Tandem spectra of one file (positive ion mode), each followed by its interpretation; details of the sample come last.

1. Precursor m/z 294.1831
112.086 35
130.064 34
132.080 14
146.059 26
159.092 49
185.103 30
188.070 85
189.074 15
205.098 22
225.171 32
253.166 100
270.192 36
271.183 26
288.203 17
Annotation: No confident formula. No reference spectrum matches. RT = 290 s

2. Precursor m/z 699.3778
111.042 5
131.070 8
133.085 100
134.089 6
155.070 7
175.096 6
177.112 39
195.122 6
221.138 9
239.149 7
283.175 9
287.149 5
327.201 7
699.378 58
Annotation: Formula candidates: C32H59O16+ (96% of fragment height). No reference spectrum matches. RT = 359 s

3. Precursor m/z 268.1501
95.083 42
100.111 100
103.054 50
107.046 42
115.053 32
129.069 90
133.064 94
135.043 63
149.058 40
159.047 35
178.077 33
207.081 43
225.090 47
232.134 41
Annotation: Formula candidates: C14H22NO4+ (72% of fragment height). If right, neutral C14H21NO4, [M+H]+. Under C14H22NO4+: assigned ions: 232.134 C14H18NO2+, 149.058 C9H9O2+, 135.043 C8H7O2+, 133.064 C9H9O+, 129.069 C10H9+, 115.053 C9H7+, 103.054 C8H7+, 100.111 C6H14N+, 95.083 C7H11+. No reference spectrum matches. RT = 310 s

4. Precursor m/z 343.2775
98.058 14
100.111 27 C6H14N+
104.051 16 C7H6N+
114.091 100 C6H12NO+
118.067 62
120.081 16 C8H10N+
128.106 20 C7H14NO+
134.025 13 C7H4NO2+
142.086 44 C7H12NO2+
185.165 29 C10H21N2O+ (loss of C6H14N4O)
188.175 14 C9H22N3O+ (loss of C7H13N3O)
213.161 40 C11H21N2O2+ (loss of C5H14N4)
230.199 24 C10H24N5O+ (loss of C6H11NO)
326.255 27 C16H32N5O2+ (loss of NH3)
Annotation: Ion formula probably C16H35N6O2+. This scan alone may not settle the call. Confidence 0.75. RT = 296 s

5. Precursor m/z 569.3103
128.106 8
169.134 32
183.149 36
185.164 12
197.128 52
211.145 65
212.148 7
213.161 9
261.145 21
310.212 46
311.217 10
327.135 9
457.263 20 C20H41O11+ (loss of C4H9NaO2)
569.314 100 C24H50NaO13+ precursor
Annotation: [M+Na]+ of C24H50O13; best candidate, uncertain: dodecaethylene glycol, OCCOCCOCCOCCOCCOCCOCCOCCOCCOCCOCCOCCO. This ion alone may not settle the call. Confidence 0.70. RT = 300 s

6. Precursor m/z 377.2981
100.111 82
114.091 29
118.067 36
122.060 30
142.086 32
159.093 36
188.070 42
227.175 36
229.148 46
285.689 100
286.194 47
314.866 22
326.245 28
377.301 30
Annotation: Low-mass fragments fit 100.111 C6H14N+. No confident formula. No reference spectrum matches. RT = 342 s

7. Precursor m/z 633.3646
131.070 6 C6H11O3+
133.085 100 C6H13O3+
134.088 7
155.070 8 C8H11O3+
175.097 7 C8H15O4+
177.112 32 C8H17O4+
195.122 9 C8H19O5+
199.096 7 C10H15O4+
221.139 7 C10H21O5+
239.149 13 C10H23O6+
243.123 6 C12H19O5+
283.176 8 C12H27O7+
287.148 9 C14H23O6+
327.201 8 C14H31O8+
Annotation: Ion formula probably C28H57O15+. This scan alone may not settle the call. Confidence 0.65. RT = 350 s.
Chance of each structure for C28H56O15 [M+H]+: 0.24 COC(=O)CCOCCOCCOCCOCCOCCOCCOCCOCCOCCOCCOCCOCCO; 0.06 CC(=O)OCCOCCOCCOCCOCCOCCOCCOCCOCCOCCOCCOCCOCCO; 0.70 other

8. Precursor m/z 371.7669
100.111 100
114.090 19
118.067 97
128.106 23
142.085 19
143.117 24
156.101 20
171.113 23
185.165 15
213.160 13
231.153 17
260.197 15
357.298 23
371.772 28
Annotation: Low-mass fragments fit 100.111 C6H14N+. No confident formula. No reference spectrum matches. RT = 351 s

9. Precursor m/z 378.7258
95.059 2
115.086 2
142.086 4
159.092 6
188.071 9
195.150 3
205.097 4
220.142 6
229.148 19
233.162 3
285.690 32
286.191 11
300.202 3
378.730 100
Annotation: Low-mass fragments fit 115.086 C5H11N2O+. No confident formula. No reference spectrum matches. RT = 346 s

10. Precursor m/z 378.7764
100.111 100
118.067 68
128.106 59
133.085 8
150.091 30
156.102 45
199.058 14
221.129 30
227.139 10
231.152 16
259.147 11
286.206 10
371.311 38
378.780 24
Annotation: Low-mass fragments fit 100.111 C6H14N+. No confident formula. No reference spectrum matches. RT = 363 s

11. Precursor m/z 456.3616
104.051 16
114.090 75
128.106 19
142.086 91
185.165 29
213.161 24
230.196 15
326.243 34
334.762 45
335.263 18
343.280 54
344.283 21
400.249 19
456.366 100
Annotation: No confident formula. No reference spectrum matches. RT = 298 s

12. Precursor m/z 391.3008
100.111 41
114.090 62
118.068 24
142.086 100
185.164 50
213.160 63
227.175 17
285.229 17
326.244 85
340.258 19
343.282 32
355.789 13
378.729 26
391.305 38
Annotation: Low-mass fragments fit 100.111 C6H14N+. No confident formula. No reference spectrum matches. RT = 343 s

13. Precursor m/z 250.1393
103.054 73 C8H7+ (loss of C6H13NO3)
105.032 62 C7H5O+ (loss of C7H15NO2)
107.048 100 C7H7O+ (loss of C7H13NO2)
115.053 40 C9H7+ (loss of C5H13NO3)
131.047 42 C9H7O+ (loss of C5H13NO2)
133.064 58 C9H9O+ (loss of C5H11NO2)
142.065 45
148.076 78 C9H10NO+ (loss of C5H10O2)
149.059 62 C9H9O2+ (loss of C5H11NO)
151.038 57 C8H7O3+ (loss of C6H13N)
159.044 66
176.072 72
232.133 85 C14H18NO2+ (loss of H2O)
233.137 56
Annotation: The ion is C14H20NO3+. This scan alone may not settle the call. Confidence 0.96. RT = 345 s

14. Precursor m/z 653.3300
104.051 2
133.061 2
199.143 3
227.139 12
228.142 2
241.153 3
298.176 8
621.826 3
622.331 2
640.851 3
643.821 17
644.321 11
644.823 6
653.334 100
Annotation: Ion formula probably C28H54NaO15+. This ion alone may not settle the call. RT = 302 s

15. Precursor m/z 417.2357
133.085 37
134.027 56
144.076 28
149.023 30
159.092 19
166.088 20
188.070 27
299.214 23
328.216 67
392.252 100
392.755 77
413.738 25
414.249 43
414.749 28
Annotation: Ion formula probably C23H33N2O5+. This scan alone may not settle the call. Some main peaks are unassigned, so the spectrum may be mixed. RT = 337 s

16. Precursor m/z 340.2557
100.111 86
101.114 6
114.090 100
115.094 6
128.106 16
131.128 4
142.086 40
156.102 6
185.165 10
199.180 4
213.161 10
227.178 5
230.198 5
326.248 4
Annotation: Low-mass fragments fit 100.111 C6H14N+. Formula candidates: C18H34N3O3+ (84% of fragment height). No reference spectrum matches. RT = 314 s

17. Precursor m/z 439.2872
133.064 14 C9H9O+
149.059 16 C9H9O2+
159.044 31 C10H7O2+
176.057 14
176.070 14 C10H10NO2+
215.107 71 C14H15O2+
232.133 100 C14H18NO2+
233.117 26 C14H17O3+
250.144 78 C14H20NO3+ (loss of C8H19N3O2)
268.154 47 C14H22NO4+ (loss of C8H17N3O)
390.155 9
407.181 20
408.166 11
425.192 25
Annotation: Ion formula probably C22H39N4O5+. Confidence 0.59. RT = 310 s

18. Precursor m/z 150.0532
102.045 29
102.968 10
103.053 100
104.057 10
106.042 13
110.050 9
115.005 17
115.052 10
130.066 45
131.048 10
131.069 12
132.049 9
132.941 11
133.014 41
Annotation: Ion formula probably C8H8NO2+. Some main peaks are unassigned, so the spectrum may be mixed. RT = 302 s

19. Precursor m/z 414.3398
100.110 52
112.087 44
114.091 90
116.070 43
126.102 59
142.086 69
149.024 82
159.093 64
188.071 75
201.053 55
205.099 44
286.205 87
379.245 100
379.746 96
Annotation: Low-mass fragments fit 116.070 C5H10NO2+, 100.110 C6H14N+. No confident formula. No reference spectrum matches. RT = 288 s

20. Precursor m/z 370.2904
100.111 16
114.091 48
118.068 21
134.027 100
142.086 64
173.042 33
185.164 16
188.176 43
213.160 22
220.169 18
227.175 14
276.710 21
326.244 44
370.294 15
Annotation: Ion formula probably C21H40NO4+. This scan alone may not settle the call. RT = 330 s

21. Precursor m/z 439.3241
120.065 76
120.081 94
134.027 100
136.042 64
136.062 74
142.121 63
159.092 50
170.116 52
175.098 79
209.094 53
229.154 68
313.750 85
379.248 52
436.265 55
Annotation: Low-mass fragments fit 120.081 C8H10N+. No confident formula. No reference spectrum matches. RT = 288 s

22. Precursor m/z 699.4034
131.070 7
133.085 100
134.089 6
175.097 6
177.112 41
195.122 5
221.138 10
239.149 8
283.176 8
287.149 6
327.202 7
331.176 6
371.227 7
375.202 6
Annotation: Formula candidates: C40H59O10+ (96% of fragment height). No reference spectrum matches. RT = 360 s

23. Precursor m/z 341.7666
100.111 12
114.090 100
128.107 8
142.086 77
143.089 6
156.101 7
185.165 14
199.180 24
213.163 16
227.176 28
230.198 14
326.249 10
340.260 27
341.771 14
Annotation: Low-mass fragments fit 100.111 C6H14N+. No confident formula. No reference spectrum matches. RT = 308 s

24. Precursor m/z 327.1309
100.110 79 C6H14N+
112.086 12
114.091 100 C6H12NO+
116.968 11
118.067 14 C5H12NS+
128.106 25 C7H14NO+ (loss of C6H10NNaO3S)
130.064 11 C9H8N+ (loss of C4H16NNaO4S)
132.080 12 C9H10N+ (loss of C4H14NNaO4S)
142.085 31 C7H12NO2+ (loss of C6H12NNaO2S)
149.070 12 C8H9N2O+ (loss of C5H15NaO3S)
152.946 14
159.092 17 C10H11N2+ (loss of C3H13NaO4S)
172.040 38
196.094 68
Annotation: Likely formula C13H24N2O4S ([M+Na]+, ion C13H24N2NaO4S+). This ion alone may not settle the call. Confidence 0.72. RT = 303 s

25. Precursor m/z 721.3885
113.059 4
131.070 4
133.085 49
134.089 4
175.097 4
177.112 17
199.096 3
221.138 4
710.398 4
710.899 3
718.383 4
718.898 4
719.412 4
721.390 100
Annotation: Formula candidates: C42H57O10+ (73% of fragment height). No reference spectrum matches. RT = 361 s

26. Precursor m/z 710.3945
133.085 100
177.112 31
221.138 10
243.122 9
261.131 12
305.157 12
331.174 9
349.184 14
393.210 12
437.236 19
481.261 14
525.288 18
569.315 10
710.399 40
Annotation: Formula candidates: C33H60NO15+ (93% of fragment height). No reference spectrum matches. RT = 361 s

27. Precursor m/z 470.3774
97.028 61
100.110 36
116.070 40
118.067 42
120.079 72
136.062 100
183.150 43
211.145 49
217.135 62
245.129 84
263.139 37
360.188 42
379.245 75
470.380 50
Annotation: Low-mass fragments fit 116.070 C5H10NO2+, 100.110 C6H14N+. No confident formula. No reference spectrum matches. RT = 321 s

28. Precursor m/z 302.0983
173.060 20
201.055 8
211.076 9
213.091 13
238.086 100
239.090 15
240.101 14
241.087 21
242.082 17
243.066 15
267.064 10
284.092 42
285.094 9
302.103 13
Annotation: Reads as metal adduct ion. Confidence 0.71. RT = 356 s

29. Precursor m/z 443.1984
133.064 15 C9H9O+
149.059 19 C9H9O2+
159.044 39 C10H7O2+
176.057 14
176.070 16 C10H10NO2+
215.106 76 C14H15O2+
232.133 100 C14H18NO2+
233.117 25 C14H17O3+
233.135 15
250.144 73 C14H20NO3+ (loss of C6H11NO6)
268.154 44 C14H22NO4+ (*NC(CC(C)C)C(O)Cc1cccc(O)c1C(=O)O)
407.181 20 C20H27N2O7+ (loss of 2 H2O)
425.192 23 C20H29N2O8+ (loss of H2O)
443.202 38 C20H31N2O9+ precursor
Annotation: Likely Amicoumacin B, CC(C)CC(NC(=O)C(O)C(O)C(N)CC(=O)O)C(O)Cc1cccc(O)c1C(=O)O (C20H30N2O9, [M+H]+). Likely class: Carboxylic acids and derivatives. Confidence 0.74. RT = 307 s.
Chance of each structure for C20H30N2O9 [M+H]+: 0.74 Amicoumacin B, CC(C)CC(NC(=O)C(O)C(O)C(N)CC(=O)O)C(O)Cc1cccc(O)c1C(=O)O; 0.26 other

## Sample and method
Organism: Photorhabdus or Xenorhabdus
Instrument: impact
Preparation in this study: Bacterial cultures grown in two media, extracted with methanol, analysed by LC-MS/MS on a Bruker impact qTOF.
Extract: methanol
Method: Bruker impact qTOF LC-MS/MS
Material: bacterial culture extract
Project: PhotoXeno Thai screen
